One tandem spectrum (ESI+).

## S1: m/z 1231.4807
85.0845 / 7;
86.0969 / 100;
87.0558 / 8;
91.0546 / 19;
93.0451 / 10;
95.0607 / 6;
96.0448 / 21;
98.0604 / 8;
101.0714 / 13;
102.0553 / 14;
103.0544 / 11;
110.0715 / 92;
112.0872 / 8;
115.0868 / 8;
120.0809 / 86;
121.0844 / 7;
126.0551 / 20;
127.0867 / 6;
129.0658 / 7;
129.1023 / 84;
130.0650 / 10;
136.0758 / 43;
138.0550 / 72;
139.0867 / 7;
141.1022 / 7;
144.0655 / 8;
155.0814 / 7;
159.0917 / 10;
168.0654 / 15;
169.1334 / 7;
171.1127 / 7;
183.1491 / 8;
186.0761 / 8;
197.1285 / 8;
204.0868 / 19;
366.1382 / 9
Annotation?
Small ions: 159.0917 C10H11N2+, 155.0814 C7H11N2O2+, 144.0655 C6H10NO3+, 141.1022 C7H13N2O+, 139.0867 C7H11N2O+, 138.0550 C7H8NO2+, 136.0758 C8H10NO+, 130.0650 C9H8N+, 129.1023 C6H13N2O+, 129.0658 C5H9N2O2+, 127.0867 C6H11N2O+, 126.0551 C6H8NO2+, 120.0809 C8H10N+, 115.0868 C5H11N2O+, 112.0872 C5H10N3+, 110.0715 C5H8N3+, 103.0544 C8H7+, 102.0553 C4H8NO2+, 101.0714 C4H9N2O+, 98.0604 C5H8NO+, 96.0448 C5H6NO+, 95.0607 C5H7N2+, 93.0451 C5H5N2+, 91.0546 C7H7+, 87.0558 C3H7N2O+, 86.0969 C5H12N+. Possible markers: 136.0758 (tyrosine immonium), 120.0809 (phenylalanine immonium), 110.0715 (histidine immonium). No confident formula. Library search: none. tR 163 s.

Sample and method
MS platform: Q Exactive
Study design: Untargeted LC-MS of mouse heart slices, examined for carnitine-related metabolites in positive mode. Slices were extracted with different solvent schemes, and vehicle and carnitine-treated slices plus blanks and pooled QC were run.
Method: C8 column, positive mode, Q Exactive
Run type: blank
Title: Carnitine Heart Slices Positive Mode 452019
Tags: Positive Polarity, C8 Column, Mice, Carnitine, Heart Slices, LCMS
